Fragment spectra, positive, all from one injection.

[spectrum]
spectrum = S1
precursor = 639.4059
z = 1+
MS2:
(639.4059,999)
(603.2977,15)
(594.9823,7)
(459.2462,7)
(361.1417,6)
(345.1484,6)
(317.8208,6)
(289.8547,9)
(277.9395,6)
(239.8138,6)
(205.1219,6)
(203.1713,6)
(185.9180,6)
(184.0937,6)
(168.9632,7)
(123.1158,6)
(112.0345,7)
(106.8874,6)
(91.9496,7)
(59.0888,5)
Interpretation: The ion is C33H60NaO10+. This ion alone may not settle the call. Retention time: 596 s.

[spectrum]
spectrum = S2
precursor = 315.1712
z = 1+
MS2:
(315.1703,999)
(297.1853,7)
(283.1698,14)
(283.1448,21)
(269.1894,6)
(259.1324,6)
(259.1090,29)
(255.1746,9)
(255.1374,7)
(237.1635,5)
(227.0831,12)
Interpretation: Neutral losses: CH4O to 283.1448, C4H8 to 259.1090. Retention time: 607 s.

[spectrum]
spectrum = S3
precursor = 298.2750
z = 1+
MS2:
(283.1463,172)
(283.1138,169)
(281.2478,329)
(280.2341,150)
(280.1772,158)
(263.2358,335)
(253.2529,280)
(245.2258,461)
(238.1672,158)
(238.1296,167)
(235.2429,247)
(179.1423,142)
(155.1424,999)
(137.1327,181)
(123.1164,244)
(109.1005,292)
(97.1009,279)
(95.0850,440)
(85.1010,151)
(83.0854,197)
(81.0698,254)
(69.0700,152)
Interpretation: Tentative composition C18H36NO2+. This ion alone may not settle the call. Retention time: 587 s.
Annotated peaks: 69.0700: C5H9+ | 81.0698: C6H9+ | 83.0854: C6H11+ | 85.1010: C6H13+ | 95.0850: C7H11+ | 97.1009: C7H13+ | 109.1005: C8H13+ | 123.1164: C9H15+ | 137.1327: C10H17+ | 155.1424: C10H19O+ | 245.2258: C18H29+ (2 H2O + NH3 lost) | 263.2358: C18H31O+ (H2O + NH3 lost)

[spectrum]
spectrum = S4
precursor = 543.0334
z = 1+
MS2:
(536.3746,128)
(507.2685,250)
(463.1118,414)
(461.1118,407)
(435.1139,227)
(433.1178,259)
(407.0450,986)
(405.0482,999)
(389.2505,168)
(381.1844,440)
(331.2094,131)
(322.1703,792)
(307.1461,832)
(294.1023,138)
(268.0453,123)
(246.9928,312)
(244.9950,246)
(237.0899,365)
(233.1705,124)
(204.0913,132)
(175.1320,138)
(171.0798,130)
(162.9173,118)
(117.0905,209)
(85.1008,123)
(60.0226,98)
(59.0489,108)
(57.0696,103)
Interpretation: Fragments with one fitting formula: 117.0905 C6H13O2+, 85.1008 C6H13+, 59.0489 C3H7O+, 57.0696 C4H9+. Retention time: 625 s.

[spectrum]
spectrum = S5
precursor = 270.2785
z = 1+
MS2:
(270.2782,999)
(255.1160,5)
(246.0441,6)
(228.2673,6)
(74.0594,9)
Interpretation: Ion C17H36NO+, likely [M+H]+ of C17H35NO; structure open. Retention time: 667 s.
Structure candidates for C17H35NO [M+H]+, most likely first: Capsi-amide, CC(=O)NCCCCCCCCCCCCC(C)C: 0.44 | N-methyl-N-tetradecylacetamide, CCCCCCCCCCCCCCN(C)C(C)=O: 0.10 | none of these: 0.46
Annotated peaks: 74.0594: C3H8NO+ | 228.2673: C15H34N+ (C2H2O lost) | 270.2782: precursor

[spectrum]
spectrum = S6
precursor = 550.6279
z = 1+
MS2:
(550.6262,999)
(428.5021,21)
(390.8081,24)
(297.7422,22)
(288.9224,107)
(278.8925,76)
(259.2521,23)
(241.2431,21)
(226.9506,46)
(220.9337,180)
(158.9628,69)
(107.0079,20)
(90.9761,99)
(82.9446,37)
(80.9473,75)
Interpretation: Likely inorganic or metal-containing ion. Retention time: 836 s.

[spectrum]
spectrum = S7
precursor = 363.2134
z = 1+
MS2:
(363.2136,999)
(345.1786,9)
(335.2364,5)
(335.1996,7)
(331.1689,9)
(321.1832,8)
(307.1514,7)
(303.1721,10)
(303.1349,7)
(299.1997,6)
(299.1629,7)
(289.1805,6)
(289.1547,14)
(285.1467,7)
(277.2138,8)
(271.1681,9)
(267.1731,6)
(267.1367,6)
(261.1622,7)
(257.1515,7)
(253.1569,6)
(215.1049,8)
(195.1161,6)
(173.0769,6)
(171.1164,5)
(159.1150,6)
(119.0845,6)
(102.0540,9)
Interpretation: Tentative composition C19H32NaO5+. This spectrum alone may not be enough to confirm it. Retention time: 592 s.

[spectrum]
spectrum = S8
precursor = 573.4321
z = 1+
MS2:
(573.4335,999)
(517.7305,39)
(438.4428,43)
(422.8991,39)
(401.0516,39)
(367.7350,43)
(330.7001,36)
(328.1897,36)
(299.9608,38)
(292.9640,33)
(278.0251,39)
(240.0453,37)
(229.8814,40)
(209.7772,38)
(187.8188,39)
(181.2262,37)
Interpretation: The ion is C30H62NaO8+. This ion alone may not settle the call. Retention time: 684 s.

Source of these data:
Source given for the study: environmental samples
Mass spectrometer: Q Exactive
Setting: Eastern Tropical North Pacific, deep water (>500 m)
Material: deep seawater dissolved organic matter
Study: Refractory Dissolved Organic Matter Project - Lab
